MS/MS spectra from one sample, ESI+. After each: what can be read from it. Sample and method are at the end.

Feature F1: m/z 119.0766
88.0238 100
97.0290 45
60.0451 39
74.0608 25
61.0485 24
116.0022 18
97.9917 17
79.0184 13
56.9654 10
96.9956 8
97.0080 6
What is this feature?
Not annotated. Observed at 3.9 min.

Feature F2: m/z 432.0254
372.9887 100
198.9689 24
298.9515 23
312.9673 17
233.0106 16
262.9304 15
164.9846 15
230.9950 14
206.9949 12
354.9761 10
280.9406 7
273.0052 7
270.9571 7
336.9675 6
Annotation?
Reads as inorganic or metal-containing ion. (p = 0.80). Observed at 4.0 min.

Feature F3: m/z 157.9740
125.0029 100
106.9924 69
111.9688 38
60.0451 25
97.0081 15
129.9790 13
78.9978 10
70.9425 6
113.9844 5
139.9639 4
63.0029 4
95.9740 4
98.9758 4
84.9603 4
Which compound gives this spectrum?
Losses from the precursor: CO to 129.9790, CH2O2 to 111.9688. Observed at 4.0 min.

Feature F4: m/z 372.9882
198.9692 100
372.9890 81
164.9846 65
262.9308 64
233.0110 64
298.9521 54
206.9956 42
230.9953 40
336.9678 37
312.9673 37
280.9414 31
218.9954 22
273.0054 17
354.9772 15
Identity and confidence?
Reads as inorganic or metal-containing ion. (p = 0.80). Observed at 4.0 min.

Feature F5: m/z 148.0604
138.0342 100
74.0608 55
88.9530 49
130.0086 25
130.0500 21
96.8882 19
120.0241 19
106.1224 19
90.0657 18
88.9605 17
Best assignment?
Best ion formula, uncertain: C5H10NO4+. Observed at 4.0 min.

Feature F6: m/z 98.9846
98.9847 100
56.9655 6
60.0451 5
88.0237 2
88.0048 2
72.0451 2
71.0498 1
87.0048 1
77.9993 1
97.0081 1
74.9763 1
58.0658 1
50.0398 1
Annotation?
Unassigned. Observed at 3.9 min.

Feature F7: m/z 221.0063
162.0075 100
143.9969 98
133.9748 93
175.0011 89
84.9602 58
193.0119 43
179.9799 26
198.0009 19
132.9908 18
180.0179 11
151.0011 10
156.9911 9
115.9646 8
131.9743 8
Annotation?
Losses from the precursor: CO to 193.0119, CH2O2 to 175.0011. Observed at 4.0 min.

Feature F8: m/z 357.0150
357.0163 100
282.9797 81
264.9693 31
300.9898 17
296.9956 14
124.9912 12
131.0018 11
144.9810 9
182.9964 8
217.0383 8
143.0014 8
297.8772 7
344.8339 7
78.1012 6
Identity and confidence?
Losses from the precursor: C2H4O2 to 296.9956. Ranked ion formulas (unconfirmed): C14H10N2NaO6S+ (score 0.36, explains 69%). Observed at 4.0 min.

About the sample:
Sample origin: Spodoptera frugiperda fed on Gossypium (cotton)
Acquired on: Q Exactive
Preparation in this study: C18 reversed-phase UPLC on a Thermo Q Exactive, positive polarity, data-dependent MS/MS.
Material: larval faeces
Method: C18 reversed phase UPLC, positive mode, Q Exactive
Project: Massive Cotton pos gutcontent faeces
